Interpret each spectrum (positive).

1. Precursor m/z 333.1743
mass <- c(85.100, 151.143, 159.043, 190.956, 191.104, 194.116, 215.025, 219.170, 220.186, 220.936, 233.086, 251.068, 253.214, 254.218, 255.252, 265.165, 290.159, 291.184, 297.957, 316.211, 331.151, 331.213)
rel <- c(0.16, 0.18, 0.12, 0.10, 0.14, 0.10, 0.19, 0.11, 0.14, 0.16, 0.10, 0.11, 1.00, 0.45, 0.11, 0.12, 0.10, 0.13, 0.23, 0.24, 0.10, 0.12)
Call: Best ion formula, uncertain: C14H30NaO5S+. This scan alone may not settle the call. Much of the strong signal is not assigned to this ion. Observed at 5.8 min.

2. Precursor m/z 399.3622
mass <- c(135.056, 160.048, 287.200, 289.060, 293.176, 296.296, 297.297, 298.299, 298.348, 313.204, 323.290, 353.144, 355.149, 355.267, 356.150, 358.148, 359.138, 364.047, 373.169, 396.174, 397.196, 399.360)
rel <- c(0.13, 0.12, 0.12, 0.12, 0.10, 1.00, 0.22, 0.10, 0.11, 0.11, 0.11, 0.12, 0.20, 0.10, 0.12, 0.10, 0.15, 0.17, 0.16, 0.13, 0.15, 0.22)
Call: Ion C23H47N2O3+, likely [M+H]+ of C23H46N2O3; structure open. Much of the strong signal is not assigned to this ion. Observed at 5.8 min.

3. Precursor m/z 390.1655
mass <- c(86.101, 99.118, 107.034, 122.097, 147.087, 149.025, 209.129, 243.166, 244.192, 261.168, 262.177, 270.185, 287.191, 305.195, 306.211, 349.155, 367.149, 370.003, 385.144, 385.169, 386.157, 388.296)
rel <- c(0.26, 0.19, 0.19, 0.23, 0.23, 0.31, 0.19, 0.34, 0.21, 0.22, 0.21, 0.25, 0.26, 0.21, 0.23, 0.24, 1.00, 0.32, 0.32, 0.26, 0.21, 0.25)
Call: Formula: undetermined. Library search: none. Observed at 5.9 min.

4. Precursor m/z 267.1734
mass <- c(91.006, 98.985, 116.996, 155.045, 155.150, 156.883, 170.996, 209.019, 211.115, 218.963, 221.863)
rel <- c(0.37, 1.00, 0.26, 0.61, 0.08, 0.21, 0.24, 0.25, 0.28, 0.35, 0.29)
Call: Tentatively Tributyl phosphate, CCCCOP(=O)(OCCCC)OCCCC or a related isomer (C12H27O4P, [M+H]+). Much of the strong signal is not assigned to this ion. Observed at 5.9 min.

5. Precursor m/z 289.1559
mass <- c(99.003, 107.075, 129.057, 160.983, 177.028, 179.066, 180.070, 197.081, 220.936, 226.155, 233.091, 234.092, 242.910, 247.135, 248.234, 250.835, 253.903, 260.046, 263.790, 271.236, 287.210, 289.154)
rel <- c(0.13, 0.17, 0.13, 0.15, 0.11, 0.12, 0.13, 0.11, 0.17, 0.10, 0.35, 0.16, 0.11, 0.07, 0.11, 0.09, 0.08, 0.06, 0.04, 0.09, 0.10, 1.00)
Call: Ion formula C12H27NaO4P+; adduct and structure open. This ion alone may not settle the call. Much of the strong signal is not assigned to this ion. Observed at 5.9 min.

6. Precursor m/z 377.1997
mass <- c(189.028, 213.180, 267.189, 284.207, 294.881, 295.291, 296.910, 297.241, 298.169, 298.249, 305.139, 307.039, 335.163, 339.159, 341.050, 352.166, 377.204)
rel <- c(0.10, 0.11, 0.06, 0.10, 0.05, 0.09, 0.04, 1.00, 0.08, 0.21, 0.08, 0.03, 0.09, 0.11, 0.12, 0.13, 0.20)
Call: Ion C16H34NaO6S+, likely [M+Na]+ of C16H34O6S; structure open. This scan alone may not settle the call. Observed at 6.0 min.
Annotated peaks: 297.241 C16H34NaO3+ (SO3 lost)
Candidates for C16H34O6S [M+Na]+, with the chance of each: 2-(2-dodecoxyethoxy)ethyl hydrogen sulfate, CCCCCCCCCCCCOCCOCCOS(=O)(=O)O 0.33; other 0.67

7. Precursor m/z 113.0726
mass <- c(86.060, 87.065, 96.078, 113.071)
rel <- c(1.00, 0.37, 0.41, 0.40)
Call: Ion C5H9N2O+, likely [M+H]+ of C5H8N2O; structure open. This scan alone may not settle the call. Observed at 6.0 min.
Annotated peaks: 113.071 C5H9N2O+ precursor; 86.060 C4H8NO+ (HCN lost)
Candidates for C5H8N2O [M+H]+, with the chance of each: morpholine-3-carbonitrile, N#CC1COCCN1 0.12; other 0.88

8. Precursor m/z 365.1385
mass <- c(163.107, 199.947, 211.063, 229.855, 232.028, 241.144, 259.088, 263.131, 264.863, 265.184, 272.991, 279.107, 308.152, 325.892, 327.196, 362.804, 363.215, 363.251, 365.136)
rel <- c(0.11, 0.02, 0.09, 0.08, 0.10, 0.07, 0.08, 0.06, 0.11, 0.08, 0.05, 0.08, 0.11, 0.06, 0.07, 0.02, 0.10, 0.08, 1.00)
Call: Best ion formula, uncertain: C20H22NaO5+. This ion alone may not settle the call. Observed at 6.1 min.

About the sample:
Organism or sample type: Homo sapiens
Acquired on: maXis
This injection: material: hand skin swab; clinical group: healthy; method: C18 reverse phase, ESI positive, maXis; extract: ethanol-water (1:1)
Dataset: Trace detection of skin molecules on objects Volunteers 1-11 MS/MS Data
MassIVE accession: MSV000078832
